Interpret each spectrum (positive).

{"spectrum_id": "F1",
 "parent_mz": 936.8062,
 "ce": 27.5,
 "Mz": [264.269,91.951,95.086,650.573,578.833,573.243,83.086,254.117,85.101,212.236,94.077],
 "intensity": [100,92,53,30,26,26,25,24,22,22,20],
 "ann": ["","","C7H11+","","","","C6H11+","","C6H13+","",""]}
-> Ion formula probably C58H107NNaO6+. Another ion of the same compound would help confirm this. Retention 1260 s.

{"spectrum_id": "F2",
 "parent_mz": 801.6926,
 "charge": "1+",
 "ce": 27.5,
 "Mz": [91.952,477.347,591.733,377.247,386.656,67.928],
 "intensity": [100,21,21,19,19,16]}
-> Ion formula C49H94NaO6+; adduct and structure open. This scan alone may not settle the call. Much of the strong signal is not assigned to this ion. Retention 1260 s.

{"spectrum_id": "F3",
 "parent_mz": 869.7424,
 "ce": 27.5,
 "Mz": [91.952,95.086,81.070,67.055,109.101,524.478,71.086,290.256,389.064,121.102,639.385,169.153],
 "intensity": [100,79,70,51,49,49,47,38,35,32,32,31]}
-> Ion formula probably C55H98NO6+. What was isolated is the M+1 isotope of that ion. Retention 1200 s.

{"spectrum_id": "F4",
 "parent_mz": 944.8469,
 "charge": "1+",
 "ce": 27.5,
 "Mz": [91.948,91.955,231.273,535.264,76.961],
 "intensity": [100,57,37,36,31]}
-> Ion formula probably C60H112NO6+. What was isolated is the M+2 isotope of that ion. Retention 1266 s.

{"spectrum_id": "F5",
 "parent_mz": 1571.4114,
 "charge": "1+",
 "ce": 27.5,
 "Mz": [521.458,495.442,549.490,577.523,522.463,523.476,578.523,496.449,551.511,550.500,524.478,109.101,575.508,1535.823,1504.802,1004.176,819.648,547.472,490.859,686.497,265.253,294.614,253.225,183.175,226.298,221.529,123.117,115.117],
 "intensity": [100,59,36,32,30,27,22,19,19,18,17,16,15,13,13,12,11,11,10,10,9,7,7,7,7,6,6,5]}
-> Ion formula C98H188NO12+; adduct and structure open. Another ion of the same compound would help confirm this. Much of the strong signal is not assigned to this ion. Retention 1216 s.

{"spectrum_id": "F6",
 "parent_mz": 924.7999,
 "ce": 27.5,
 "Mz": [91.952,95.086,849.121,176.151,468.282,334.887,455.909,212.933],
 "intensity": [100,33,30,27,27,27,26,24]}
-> Ion formula probably C59H106NO6+. Much of the strong signal is not assigned to this ion. Retention 1195 s.

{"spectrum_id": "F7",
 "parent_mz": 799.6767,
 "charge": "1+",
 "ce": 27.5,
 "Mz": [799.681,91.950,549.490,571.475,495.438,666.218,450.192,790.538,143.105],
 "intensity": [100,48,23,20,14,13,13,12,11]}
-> Ion formula C49H92NaO6+; adduct and structure open. Another ion of the same compound would help confirm this. Retention 1209 s.

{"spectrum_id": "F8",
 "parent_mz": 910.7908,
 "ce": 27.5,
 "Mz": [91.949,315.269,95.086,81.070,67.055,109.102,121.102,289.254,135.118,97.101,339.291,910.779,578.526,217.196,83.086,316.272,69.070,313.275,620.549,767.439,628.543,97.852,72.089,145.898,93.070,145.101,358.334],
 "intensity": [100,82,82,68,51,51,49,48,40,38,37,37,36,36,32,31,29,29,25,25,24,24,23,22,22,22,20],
 "ann": ["","C22H35O+","C7H11+","C6H9+","C5H7+","C8H13+","C9H13+","C20H33O+","C10H15+","C7H13+","C21H39O3+","C58H104NO6+ (precursor)","","C16H25+","C6H11+","","C5H9+","C19H37O3+","","","C41H72O4+•","","","","C7H9+","C11H13+","C21H44NO3+"]}
-> Ion formula probably C58H104NO6+. This scan alone may not settle the call. Retention 1255 s.

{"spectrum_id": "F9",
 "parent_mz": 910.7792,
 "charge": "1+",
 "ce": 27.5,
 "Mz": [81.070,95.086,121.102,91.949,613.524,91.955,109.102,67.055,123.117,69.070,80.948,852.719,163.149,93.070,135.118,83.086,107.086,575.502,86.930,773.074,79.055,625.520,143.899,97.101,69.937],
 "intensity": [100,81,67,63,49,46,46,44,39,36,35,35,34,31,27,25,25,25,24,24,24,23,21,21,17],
 "ann": ["C6H9+","C7H11+","C9H13+","","C40H69O4+","","C8H13+","C5H7+","C9H15+","C5H9+","","C55H96O6+•","C12H19+","C7H9+","C10H15+","C6H11+","C8H11+","C37H67O4+","","","C6H7+","C41H69O4+","","C7H13+",""]}
-> Ion formula probably C58H104NO6+. Retention 1217 s.

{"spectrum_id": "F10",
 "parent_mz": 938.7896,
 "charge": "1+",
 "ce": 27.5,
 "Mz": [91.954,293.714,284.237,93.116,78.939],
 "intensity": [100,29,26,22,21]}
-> Ion formula probably C60H106NO6+. What was isolated is the M+2 isotope of that ion. Retention 1214 s.

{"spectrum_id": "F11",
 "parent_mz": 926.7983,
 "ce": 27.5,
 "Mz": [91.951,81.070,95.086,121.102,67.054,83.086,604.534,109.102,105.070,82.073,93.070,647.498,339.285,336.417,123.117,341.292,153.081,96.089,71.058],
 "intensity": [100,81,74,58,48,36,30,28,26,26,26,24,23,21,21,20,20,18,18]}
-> No confident formula. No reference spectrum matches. Retention 1217 s.

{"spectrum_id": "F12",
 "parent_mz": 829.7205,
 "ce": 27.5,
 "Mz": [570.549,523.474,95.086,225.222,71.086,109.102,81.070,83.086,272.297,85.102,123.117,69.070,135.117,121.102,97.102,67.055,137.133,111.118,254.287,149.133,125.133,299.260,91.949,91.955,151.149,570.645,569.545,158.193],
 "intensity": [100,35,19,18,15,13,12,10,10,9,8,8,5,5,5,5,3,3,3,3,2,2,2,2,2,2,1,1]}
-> No confident formula. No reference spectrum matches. The spectrum may be mixed. Retention 1247 s.

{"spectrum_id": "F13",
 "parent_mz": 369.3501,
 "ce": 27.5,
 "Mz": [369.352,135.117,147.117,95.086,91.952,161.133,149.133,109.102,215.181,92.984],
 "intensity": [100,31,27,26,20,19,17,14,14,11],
 "ann": ["C27H45+ (precursor)","C10H15+","C11H15+","C7H11+","","C12H17+","C11H17+","C8H13+","C16H23+",""]}
-> Tentatively 5-beta-cholestan-3-beta,6-beta-diol, CC(C)CCCC(C)C1CCC2C3CC(O)C4CC(O)CCC4(C)C3CCC12C or a related isomer (C27H48O2, [M+H-2H2O]+). Class: Steroids and steroid derivatives. Retention 1245 s.
Chance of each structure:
  Cholestan-3-One, CC(C)CCCC(C)C1CCC2C3CCC4CC(=O)CCC4(C)C3CCC12C as [M+H-H2O]+ (0.14)
  5-beta-cholestan-3-beta,6-beta-diol, CC(C)CCCC(C)C1CCC2C3CC(O)C4CC(O)CCC4(C)C3CCC12C as [M+H-2H2O]+ (0.05)
  CC(C)CCCC(C)C1CCC2C3CCC4CC(O)CC(O)C4(C)C3CCC12C as [M+H-2H2O]+ (0.05)
  5alpha-Hydroxycholesterol, CC(C)CCCC(C)C1CCC2C3CCC4(O)CC(O)CCC4(C)C3CCC12C as [M+H-2H2O]+ (0.03)
  5beta-cholestane-3alpha,7alpha-diol, CC(C)CCCC(C)C1CCC2C3C(O)CC4CC(O)CCC4(C)C3CCC12C as [M+H-2H2O]+ (0.03)
  other (0.70)

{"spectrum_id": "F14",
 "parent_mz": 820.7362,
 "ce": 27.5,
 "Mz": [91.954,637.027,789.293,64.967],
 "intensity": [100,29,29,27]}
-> Ion formula C51H98NO6+; adduct and structure open. This scan alone may not settle the call. Much of the strong signal is not assigned to this ion. Retention 1263 s.

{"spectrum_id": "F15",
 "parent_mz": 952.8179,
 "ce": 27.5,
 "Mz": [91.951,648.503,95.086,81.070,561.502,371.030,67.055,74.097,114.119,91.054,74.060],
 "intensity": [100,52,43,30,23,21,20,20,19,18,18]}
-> No confident formula. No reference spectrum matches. The spectrum may be mixed. Retention 1212 s.

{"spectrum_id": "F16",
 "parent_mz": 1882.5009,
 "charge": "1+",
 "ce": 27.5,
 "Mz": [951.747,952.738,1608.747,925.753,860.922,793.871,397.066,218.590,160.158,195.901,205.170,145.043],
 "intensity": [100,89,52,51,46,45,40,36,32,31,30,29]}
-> Ion formula probably C124H201O12+. Another ion of the same compound would help confirm this. Much of the strong signal is not assigned to this ion. Retention 1208 s.

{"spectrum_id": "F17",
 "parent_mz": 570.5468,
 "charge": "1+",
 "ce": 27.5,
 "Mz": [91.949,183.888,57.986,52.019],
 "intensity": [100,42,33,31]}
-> Likely inorganic or metal-containing ion. Retention 1261 s.

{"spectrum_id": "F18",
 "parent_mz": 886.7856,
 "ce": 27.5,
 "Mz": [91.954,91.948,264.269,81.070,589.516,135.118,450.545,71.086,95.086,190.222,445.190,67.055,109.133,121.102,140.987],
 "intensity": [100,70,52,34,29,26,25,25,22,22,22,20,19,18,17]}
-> Ion formula probably C56H104NO6+. Much of the strong signal is not assigned to this ion. Retention 1256 s.

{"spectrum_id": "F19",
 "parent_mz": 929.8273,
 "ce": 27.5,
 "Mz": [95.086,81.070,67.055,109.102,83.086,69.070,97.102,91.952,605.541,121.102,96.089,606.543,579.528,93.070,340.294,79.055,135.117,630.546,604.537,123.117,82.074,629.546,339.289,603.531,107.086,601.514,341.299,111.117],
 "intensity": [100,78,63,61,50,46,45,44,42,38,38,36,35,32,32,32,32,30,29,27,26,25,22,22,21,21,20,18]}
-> Ion formula C59H110NO6+; adduct and structure open. Class: Glycerolipids. What was isolated is the M+1 isotope of that ion. Retention 1258 s.

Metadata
Mass spectrometer: Thermo Q Exactive Orbitrap
Sample: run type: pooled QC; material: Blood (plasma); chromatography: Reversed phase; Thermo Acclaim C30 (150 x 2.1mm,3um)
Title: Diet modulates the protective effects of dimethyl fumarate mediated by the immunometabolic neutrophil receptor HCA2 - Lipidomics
